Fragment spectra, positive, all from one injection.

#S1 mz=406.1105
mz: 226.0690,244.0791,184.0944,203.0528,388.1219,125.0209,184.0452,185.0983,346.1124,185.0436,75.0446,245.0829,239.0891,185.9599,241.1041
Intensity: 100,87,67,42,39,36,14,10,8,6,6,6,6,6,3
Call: Candidate ion formulas, none certain: C17H21NNaO9+ (80% of fragment height). Top candidate: [M+Na]+ of C17H21NO9. If C17H21NNaO9+: fragment formulas: 244.0791 C8H15NNaO6+, 239.0891 C10H16NaO5+, 226.0690 C8H13NNaO5+, 203.0528 C6H12NaO6+, 185.0436 C8H9O5+, 184.0944 C7H15NNaO3+, 184.0452 C4H10NO7+, 125.0209 C4H6NaO3+, 75.0446 C3H7O2+. RT 17 s.

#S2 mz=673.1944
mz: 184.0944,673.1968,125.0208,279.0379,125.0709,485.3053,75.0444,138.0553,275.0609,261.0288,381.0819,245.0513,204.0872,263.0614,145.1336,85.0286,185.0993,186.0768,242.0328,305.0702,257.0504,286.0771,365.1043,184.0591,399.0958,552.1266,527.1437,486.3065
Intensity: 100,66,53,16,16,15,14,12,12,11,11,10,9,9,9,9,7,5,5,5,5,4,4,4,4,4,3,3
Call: Fragments with one fitting formula: 145.1336 C7H17N2O+, 138.0553 C7H8NO2+, 125.0709 C6H9N2O+, 85.0286 C4H5O2+, 75.0444 C3H7O2+. RT 18 s.

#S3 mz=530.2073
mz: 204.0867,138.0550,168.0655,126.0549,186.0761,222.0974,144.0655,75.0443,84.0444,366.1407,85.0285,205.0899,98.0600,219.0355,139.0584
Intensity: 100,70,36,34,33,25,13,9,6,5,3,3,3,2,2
ann: C8H14NO5+,C7H8NO2+,C8H10NO3+,C6H8NO2+,C8H12NO4+,C8H16NO6+,C6H10NO3+,C3H7O2+,C4H6NO+,C14H24NO10+,-,-,-,-,-
Call: [M+H]+ of C20H35NO15; a weak lead is globo-H, CC(=O)NC1C(O)OC(CO)C(O)C1OC1OC(CO)C(O)C(O)C1OC1OC(C)C(O)C(O)C1O or something close to it. Likely class: Organooxygen compounds. Confidence 0.52. RT 21 s.
Candidates for C20H35NO15 [M+H]+, with the chance of each: Glycan Le-X Trisaccharide, CC(=O)NC1C(O)OC(CO)C(OC2OC(CO)C(O)C(O)C2O)C1OC1OC(C)C(O)C(O)C1O: 10% | globo-H, CC(=O)NC1C(O)OC(CO)C(O)C1OC1OC(CO)C(O)C(O)C1OC1OC(C)C(O)C(O)C1O: 7% | Lewis X Trisaccharide, CC(=O)NC(C=O)C(OC1OC(C)C(O)C(O)C1O)C(OC1OC(CO)C(O)C(O)C1O)C(O)CO: 5% | Glycan Le-A Trisaccharide, CC(=O)NC1C(O)OC(CO)C(OC2OC(C)C(O)C(O)C2O)C1OC1OC(CO)C(O)C(O)C1O: 4% | CC(=O)NC(C=O)C(OC1OC(CO)C(O)C(O)C1O)C(OC1OC(C)C(O)C(O)C1O)C(O)CO: 3% | something else: 71%

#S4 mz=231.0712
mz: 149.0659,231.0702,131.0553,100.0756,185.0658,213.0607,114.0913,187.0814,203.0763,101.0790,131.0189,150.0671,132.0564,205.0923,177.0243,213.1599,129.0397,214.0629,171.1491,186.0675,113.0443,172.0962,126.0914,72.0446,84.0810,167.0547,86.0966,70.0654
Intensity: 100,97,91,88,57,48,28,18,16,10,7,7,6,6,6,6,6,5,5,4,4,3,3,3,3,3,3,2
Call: Neutral losses: H2O to 213.0607, CO to 203.0763, CO2 to 187.0814, CH2O2 to 185.0658. RT 23 s.

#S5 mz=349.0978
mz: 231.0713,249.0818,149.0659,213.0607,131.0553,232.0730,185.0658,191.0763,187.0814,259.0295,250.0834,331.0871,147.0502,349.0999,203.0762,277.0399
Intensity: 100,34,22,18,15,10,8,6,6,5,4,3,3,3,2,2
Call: Candidate ion formulas, none certain: C13H22N2O5PS+ (73% of fragment height). RT 23 s.

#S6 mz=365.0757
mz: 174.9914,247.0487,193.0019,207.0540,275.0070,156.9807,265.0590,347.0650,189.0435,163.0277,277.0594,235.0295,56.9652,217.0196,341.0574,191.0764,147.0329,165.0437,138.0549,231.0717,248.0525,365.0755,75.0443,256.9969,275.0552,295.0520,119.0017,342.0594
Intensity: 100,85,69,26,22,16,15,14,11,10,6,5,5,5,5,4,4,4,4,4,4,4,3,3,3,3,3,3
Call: Reads as metal adduct ion. Confidence 0.56. RT 23 s.

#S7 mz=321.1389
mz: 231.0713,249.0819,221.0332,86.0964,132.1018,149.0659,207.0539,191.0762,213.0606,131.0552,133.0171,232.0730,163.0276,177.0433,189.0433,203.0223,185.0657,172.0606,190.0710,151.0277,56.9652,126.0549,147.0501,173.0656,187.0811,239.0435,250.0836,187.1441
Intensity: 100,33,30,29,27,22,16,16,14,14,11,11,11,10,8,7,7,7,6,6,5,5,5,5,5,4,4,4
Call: Fragments with one fitting formula: 132.1018 C6H14NO2+, 126.0549 C6H8NO2+, 86.0964 C5H12N+. Often a marker: 86.0964 (leucine or isoleucine immonium); isomers are possible. RT 24 s.

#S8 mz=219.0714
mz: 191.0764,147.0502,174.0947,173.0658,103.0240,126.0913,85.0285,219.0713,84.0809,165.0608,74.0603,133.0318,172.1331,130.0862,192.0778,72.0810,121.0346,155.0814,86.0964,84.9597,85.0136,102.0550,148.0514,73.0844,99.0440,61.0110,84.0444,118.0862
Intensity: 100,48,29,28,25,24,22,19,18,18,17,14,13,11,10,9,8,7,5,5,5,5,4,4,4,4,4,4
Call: Neutral losses: CO to 191.0764, CH2O2 to 173.0658. RT 25 s.

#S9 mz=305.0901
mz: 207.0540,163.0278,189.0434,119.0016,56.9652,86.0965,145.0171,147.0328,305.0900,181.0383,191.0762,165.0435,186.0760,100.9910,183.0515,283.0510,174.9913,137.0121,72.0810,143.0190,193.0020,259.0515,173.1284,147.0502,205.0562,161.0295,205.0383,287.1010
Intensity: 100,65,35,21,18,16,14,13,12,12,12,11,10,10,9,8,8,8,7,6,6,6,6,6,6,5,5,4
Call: Fragments with one fitting formula: 86.0965 C5H12N+, 72.0810 C4H10N+. Often a marker: 86.0965 (leucine or isoleucine immonium); isomers are possible. RT 26 s.

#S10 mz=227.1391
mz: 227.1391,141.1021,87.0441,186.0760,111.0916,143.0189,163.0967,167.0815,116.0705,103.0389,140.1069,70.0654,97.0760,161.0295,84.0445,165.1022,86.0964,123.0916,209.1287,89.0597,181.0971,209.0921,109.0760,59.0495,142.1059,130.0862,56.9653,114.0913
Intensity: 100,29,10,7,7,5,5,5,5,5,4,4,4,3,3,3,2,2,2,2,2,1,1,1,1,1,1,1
ann: precursor,C7H13N2O+ (loss of C4H6O2),C4H7O2+,-,C6H11N2+,-,-,C8H11N2O2+ (loss of C3H8O),C5H10NO2+,C4H7O3+,C8H14NO+ (loss of C3H5NO2),C4H8N+,C5H9N2+,-,C4H6NO+,C9H13N2O+ (loss of C2H6O2),C5H12N+,C7H11N2+,C11H17N2O2+ (loss of H2O),-,C9H13N2O2+ (loss of C2H6O),-,C6H9N2+,C3H7O+,-,C6H12NO2+ (loss of C5H7NO),-,C6H12NO+
Call: Tentative composition C11H19N2O3+. Confidence 0.80. RT 27 s.

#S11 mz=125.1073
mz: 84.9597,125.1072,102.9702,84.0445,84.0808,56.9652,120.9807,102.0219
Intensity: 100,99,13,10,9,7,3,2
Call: Ion formula C7H13N2+; adduct and structure open. This scan alone may not settle the call. Much of the strong signal is not assigned to this ion. RT 27 s.

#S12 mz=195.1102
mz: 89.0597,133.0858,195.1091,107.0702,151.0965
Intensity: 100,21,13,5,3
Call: Fragments with one fitting formula: 89.0597 C4H9O2+. Often a marker: 89.0597 (polyethylene glycol unit); isomers are possible. RT 29 s.

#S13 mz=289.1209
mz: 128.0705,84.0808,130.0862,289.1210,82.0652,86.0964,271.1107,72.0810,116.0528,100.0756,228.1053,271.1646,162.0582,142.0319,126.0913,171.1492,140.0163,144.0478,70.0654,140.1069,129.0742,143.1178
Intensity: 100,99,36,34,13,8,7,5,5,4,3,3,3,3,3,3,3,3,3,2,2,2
ann: C6H10NO2+,C5H10N+,C6H12NO2+,precursor,C5H8N+,C5H12N+,C12H19N2O3S+ (loss of H2O),C4H10N+,C5H10NS+,-,-,-,-,-,-,-,-,-,-,-,-,-
Call: Tentative composition C12H21N2O4S+. Another ion of the same compound would help confirm this. Confidence 0.65. RT 31 s.

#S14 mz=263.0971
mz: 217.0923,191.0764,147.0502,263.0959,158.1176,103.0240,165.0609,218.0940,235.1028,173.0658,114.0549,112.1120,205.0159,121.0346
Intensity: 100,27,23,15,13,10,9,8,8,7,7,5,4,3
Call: Neutral losses: CH2O2 to 217.0923. RT 33 s.

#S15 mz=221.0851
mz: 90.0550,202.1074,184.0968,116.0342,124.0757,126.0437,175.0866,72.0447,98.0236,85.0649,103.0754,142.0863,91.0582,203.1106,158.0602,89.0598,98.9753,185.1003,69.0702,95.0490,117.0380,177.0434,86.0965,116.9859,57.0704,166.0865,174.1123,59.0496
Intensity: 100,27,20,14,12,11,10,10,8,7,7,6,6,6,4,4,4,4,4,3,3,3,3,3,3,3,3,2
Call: Fragments with one fitting formula: 103.0754 C5H11O2+, 85.0649 C5H9O+. RT 33 s.

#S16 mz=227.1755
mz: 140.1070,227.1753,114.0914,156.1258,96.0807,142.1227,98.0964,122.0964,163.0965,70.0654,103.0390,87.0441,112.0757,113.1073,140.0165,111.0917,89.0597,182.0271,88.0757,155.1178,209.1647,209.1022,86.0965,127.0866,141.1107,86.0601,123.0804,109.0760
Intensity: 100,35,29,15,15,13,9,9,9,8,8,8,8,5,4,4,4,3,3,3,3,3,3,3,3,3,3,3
ann: C8H14NO+ (loss of C4H9NO),precursor,C6H12NO+,-,C6H10N+,C8H16NO+ (loss of C4H7NO),C6H12N+,C8H12N+,-,C4H8N+,-,C4H7O2+,C6H10NO+,C6H13N2+,-,C6H11N2+,-,-,-,-,-,-,-,-,-,-,-,-
Call: Likely formula C12H22N2O2 ([M+H]+, ion C12H23N2O2+). Confidence 0.86. RT 34 s.

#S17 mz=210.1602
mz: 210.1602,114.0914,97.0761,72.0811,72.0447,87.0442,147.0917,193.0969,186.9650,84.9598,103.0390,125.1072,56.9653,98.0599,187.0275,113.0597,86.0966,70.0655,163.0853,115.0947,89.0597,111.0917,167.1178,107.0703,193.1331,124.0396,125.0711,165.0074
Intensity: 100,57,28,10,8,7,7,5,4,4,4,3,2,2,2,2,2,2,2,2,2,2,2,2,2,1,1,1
ann: precursor,C6H12NO+ (loss of C5H8N2),C5H9N2+,C4H10N+,C3H6NO+,-,C9H11N2+ (loss of C2H9NO),-,-,-,-,C7H13N2+ (loss of C4H7NO),-,C5H8NO+,-,-,-,-,-,-,-,-,-,-,-,-,-,-
Call: Tentative composition C11H20N3O+. Confidence 0.81. RT 36 s.

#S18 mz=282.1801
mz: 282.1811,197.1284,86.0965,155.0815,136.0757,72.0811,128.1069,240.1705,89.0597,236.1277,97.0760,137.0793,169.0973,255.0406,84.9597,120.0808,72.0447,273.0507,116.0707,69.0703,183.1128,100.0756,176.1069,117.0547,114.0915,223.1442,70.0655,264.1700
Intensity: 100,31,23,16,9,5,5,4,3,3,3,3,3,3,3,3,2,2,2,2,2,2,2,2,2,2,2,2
ann: precursor,C10H17N2O2+ (loss of C4H7NO),C5H12N+,C7H11N2O2+,C8H10NO+,C4H10N+,C7H14NO+,C12H22N3O2+ (loss of C2H2O),-,C13H18NO3+ (loss of CH6N2),C5H9N2+,-,C8H13N2O2+,-,-,C8H10N+,C3H6NO+,-,C5H10NO2+,C5H9+,C9H15N2O2+ (loss of C5H9NO),C5H10NO+,C11H14NO+,C5H9O3+,C6H12NO+,C12H19N2O2+ (loss of C2H5NO),C4H8N+,C14H22N3O2+ (loss of H2O)
Call: Tentative composition C14H24N3O3+. Confidence 0.51. RT 37 s.

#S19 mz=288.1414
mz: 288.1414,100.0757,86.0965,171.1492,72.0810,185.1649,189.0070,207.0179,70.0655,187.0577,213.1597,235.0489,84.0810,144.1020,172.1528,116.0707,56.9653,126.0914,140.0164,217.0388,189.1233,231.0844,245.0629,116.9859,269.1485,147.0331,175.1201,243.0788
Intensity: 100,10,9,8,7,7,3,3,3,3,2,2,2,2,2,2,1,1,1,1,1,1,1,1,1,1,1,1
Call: Fragments with one fitting formula: 144.1020 C7H14NO2+, 126.0914 C7H12NO+, 116.0707 C5H10NO2+, 100.0757 C5H10NO+, 86.0965 C5H12N+, 84.0810 C5H10N+, 72.0810 C4H10N+, 70.0655 C4H8N+. Often a marker: 86.0965 (leucine or isoleucine immonium), 84.0810 (lysine or pipecolate immonium), 70.0655 (proline immonium); isomers are possible. RT 38 s.

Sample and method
Organism: Homo sapiens
MS platform: Q Exactive
Study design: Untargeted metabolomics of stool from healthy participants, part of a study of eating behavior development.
Clinical group: healthy
Method: C18 RP-UHPLC, Q Exactive, positive mode
Extract: ethanol-water (9:1)
Material: stool
Dataset: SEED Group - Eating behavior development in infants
